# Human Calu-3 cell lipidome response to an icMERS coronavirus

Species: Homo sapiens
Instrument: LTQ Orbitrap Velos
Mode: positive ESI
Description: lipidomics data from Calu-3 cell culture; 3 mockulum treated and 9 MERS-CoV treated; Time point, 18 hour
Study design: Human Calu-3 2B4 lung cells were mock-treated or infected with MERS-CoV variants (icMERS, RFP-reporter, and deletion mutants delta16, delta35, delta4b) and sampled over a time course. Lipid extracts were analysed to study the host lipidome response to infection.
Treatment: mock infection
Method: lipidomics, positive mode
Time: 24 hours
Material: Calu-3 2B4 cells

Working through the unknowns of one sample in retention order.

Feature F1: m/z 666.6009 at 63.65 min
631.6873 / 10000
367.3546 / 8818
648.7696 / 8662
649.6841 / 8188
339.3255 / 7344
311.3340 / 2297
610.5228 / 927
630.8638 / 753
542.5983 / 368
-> Ion formula probably C41H80NO5+. This scan alone may not settle the call. Much of the strong signal is not assigned to this ion.

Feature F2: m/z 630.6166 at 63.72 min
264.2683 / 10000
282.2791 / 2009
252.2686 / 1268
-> A weak lead: Cer 42:2;O2, C42H81NO3, [M+H-H2O]+. (p = 0.67).
Assigned peaks: 252.2686: C17H34N+; 264.2683: C18H34N+; 282.2791: C18H36NO+

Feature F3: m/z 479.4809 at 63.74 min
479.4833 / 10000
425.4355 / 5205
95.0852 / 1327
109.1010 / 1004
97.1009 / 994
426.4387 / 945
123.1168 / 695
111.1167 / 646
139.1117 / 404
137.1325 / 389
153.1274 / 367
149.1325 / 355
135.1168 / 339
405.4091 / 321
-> Ion formula probably C32H63O2+. (p = 0.58).
Assigned peaks: 95.0852: C7H11+; 97.1009: C7H13+; 109.1010: C8H13+; 111.1167: C8H15+; 123.1168: C9H15+; 135.1168: C10H15+; 137.1325: C10H17+; 139.1117: C9H15O+; 149.1325: C11H17+; 153.1274: C10H17O+; 405.4091: C28H53O+ (loss of C4H10O); 425.4355: C28H57O2+ (loss of C4H6); 479.4833: C32H63O2+ (precursor)

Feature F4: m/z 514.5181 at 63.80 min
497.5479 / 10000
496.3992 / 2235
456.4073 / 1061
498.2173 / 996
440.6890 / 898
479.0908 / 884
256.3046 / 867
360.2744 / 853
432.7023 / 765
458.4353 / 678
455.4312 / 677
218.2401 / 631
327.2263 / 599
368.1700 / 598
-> Ion formula probably C32H68NO3+. This scan alone may not settle the call. Much of the strong signal is not assigned to this ion.

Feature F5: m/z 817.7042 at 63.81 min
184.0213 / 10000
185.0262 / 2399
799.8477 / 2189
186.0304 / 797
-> Ion formula probably C47H96N2O6P+. What was isolated is the M+2 isotope of that ion.

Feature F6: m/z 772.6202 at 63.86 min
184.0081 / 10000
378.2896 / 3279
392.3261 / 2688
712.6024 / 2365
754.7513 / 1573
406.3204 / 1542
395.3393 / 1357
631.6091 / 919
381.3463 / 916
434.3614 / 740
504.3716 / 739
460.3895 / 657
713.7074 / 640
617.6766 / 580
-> Ion formula probably C44H87NO7P+.

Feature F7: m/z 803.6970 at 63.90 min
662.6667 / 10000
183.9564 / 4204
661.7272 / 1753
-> A weak lead: PE-Cer 44:0;O2, C46H95N2O6P, [M+H]+. This scan alone may not settle the call. (p = 0.67)

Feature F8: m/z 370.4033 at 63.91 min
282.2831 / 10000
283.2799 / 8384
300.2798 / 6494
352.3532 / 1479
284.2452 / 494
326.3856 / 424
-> Ion formula C24H52NO+; adduct and structure open. This scan alone may not settle the call. Much of the strong signal is not assigned to this ion.

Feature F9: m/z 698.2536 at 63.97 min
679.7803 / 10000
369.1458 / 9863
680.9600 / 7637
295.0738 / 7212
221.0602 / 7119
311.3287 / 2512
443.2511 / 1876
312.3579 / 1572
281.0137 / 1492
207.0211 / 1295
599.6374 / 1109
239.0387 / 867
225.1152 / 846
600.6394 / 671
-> Likely siloxane background ion. This scan alone may not settle the call. (p = 0.93)

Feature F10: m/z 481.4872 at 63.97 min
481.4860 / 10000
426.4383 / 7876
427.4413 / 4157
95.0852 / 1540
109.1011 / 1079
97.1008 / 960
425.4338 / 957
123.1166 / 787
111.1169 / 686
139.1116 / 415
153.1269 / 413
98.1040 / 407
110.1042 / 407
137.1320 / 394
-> Small ions: 139.1116 C9H15O+, 137.1320 C10H17+, 123.1166 C9H15+, 111.1169 C8H15+, 109.1011 C8H13+, 97.1008 C7H13+, 95.0852 C7H11+.

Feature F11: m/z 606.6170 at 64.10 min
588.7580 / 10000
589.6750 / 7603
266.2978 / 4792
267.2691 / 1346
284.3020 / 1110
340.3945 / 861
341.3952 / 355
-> Ion formula C40H80NO2+; adduct and structure open. This scan alone may not settle the call. Much of the strong signal is not assigned to this ion.

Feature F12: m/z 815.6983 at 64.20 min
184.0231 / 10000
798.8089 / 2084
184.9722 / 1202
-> Ion formula C47H96N2O6P+; adduct and structure open.

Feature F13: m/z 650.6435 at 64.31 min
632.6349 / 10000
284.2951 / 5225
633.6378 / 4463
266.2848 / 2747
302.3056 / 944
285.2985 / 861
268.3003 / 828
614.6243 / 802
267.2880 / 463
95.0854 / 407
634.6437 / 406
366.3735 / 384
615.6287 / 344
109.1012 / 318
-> A weak lead: Cer 42:1;O2, C42H83NO3, [M+H]+. (p = 0.65).
Assigned peaks: 95.0854: C7H11+; 266.2848: C18H36N+; 268.3003: C18H38N+; 284.2951: C18H38NO+; 302.3056: C18H40NO2+; 614.6243: C42H80NO+ (loss of 2 H2O); 632.6349: C42H82NO2+ (loss of H2O)

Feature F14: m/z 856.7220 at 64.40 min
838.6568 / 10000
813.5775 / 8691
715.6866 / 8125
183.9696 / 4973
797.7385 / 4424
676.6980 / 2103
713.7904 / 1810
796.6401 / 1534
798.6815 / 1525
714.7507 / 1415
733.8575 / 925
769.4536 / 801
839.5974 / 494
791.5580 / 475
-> Ion formula probably C50H98NO9+. This scan alone may not settle the call. Much of the strong signal is not assigned to this ion.

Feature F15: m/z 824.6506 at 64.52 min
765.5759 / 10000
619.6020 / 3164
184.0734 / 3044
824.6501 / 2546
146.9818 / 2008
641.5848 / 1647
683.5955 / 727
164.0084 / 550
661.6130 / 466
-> Ion formula probably C46H92NNaO7P+. Likely class: Glycerophospholipids. (p = 0.64).
Assigned peaks: 146.9818: C2H5NaO4P+; 164.0084: C2H8NNaO4P+; 661.6130: C43H81O4+; 765.5759: C43H83NaO7P+ (loss of C3H9N); 824.6501: C46H92NNaO7P+ (precursor)

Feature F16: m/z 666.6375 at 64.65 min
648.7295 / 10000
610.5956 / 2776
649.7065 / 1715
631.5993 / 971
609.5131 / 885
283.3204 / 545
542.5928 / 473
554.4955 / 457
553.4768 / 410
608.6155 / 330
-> Ion formula probably C42H84NO4+. Much of the strong signal is not assigned to this ion.

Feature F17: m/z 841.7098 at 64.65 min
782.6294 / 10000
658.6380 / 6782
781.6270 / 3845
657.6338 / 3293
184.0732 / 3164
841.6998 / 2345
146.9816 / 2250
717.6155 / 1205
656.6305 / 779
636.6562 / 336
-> Ion formula probably C49H98N2O6P+. This scan alone may not settle the call.

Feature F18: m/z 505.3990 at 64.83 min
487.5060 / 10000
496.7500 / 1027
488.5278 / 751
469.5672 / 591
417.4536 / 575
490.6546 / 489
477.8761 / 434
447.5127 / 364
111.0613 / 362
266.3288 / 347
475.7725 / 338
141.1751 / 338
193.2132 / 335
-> Ion formula probably C30H53N2O4+. This scan alone may not settle the call. Much of the strong signal is not assigned to this ion.

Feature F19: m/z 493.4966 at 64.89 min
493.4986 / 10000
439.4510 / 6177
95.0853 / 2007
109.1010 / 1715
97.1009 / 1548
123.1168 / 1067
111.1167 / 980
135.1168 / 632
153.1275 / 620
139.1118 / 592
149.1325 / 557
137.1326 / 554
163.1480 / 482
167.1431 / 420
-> Ion formula probably C33H65O2+. This scan alone may not settle the call. (p = 0.72).
Assigned peaks: 95.0853: C7H11+; 97.1009: C7H13+; 109.1010: C8H13+; 111.1167: C8H15+; 123.1168: C9H15+; 135.1168: C10H15+; 137.1326: C10H17+; 139.1118: C9H15O+; 149.1325: C11H17+; 153.1275: C10H17O+; 163.1480: C12H19+; 167.1431: C11H19O+; 439.4510: C29H59O2+ (loss of C4H6); 493.4986: C33H65O2+ (precursor)

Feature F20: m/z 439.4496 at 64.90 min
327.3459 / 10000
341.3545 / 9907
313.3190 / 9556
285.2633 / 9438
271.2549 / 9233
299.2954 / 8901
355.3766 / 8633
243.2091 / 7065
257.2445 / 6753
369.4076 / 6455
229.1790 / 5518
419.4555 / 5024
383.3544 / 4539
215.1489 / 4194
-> Ion formula probably C29H59O2+. This scan alone may not settle the call. Much of the strong signal is not assigned to this ion.

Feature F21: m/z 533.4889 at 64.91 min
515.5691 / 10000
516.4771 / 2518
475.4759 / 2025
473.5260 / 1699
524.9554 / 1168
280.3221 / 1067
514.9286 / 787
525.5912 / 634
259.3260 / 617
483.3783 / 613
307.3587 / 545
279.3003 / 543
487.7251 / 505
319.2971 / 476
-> Ion formula C33H66NaO3+; adduct and structure open. Another ion of the same compound would help confirm this.

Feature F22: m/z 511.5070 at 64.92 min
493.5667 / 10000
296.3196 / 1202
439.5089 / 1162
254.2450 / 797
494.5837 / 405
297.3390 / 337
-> Ion formula C33H67O3+; adduct and structure open. This scan alone may not settle the call. Much of the strong signal is not assigned to this ion.

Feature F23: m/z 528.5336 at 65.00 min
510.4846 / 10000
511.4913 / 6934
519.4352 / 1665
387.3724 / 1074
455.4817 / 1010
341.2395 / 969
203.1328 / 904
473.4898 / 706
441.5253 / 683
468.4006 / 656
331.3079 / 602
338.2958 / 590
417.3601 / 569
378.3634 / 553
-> Ion formula probably C33H70NO3+. This scan alone may not settle the call.

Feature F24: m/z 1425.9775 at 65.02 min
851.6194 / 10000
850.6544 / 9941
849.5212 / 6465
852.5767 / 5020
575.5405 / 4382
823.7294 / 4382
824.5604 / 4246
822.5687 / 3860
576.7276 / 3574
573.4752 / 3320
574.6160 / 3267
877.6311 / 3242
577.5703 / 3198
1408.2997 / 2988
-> Ion formula probably C79H143O17P2+. Another ion of the same compound would help confirm this. Much of the strong signal is not assigned to this ion.

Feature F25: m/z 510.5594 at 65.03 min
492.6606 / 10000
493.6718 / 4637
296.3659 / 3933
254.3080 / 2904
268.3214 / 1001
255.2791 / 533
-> Ion formula C34H72NO+; adduct and structure open. This scan alone may not settle the call.

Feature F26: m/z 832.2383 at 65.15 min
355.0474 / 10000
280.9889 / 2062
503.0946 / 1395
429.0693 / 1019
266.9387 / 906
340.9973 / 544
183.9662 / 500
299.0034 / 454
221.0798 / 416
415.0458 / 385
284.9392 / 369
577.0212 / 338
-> Likely siloxane background ion. This scan alone may not settle the call. (p = 0.93)

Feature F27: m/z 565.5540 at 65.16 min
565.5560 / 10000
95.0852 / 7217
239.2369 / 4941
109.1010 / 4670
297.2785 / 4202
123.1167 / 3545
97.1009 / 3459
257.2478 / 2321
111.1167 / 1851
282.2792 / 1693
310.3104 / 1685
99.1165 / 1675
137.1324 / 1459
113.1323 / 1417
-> Ranked ion formulas (unconfirmed): C37H73O3+, score 0.79. If right, neutral C37H72O3, [M+H]+. Under C37H73O3+: assigned ions: 297.2785 C19H37O2+, 257.2478 C16H33O2+, 239.2369 C16H31O+, 137.1324 C10H17+, 123.1167 C9H15+, 113.1323 C8H17+, 111.1167 C8H15+, 109.1010 C8H13+, 99.1165 C7H15+, 97.1009 C7H13+, 95.0852 C7H11+.

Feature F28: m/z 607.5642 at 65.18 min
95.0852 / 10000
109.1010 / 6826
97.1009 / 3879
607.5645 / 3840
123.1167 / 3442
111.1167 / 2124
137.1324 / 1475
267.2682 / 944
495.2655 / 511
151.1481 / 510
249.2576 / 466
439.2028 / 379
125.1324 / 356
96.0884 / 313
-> Ion formula C39H75O4+; adduct and structure open. Likely class: Glycerolipids. (p = 1.00).
Assigned peaks: 95.0852: C7H11+; 97.1009: C7H13+; 109.1010: C8H13+; 111.1167: C8H15+; 123.1167: C9H15+; 137.1324: C10H17+; 151.1481: C11H19+; 249.2576: C18H33+; 267.2682: C18H35O+; 607.5645: C39H75O4+ (precursor)

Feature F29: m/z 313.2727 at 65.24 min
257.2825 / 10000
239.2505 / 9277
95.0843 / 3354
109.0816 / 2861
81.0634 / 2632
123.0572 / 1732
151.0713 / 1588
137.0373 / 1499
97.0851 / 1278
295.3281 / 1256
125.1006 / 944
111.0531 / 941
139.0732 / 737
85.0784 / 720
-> Ion formula probably C19H37O3+. Much of the strong signal is not assigned to this ion.
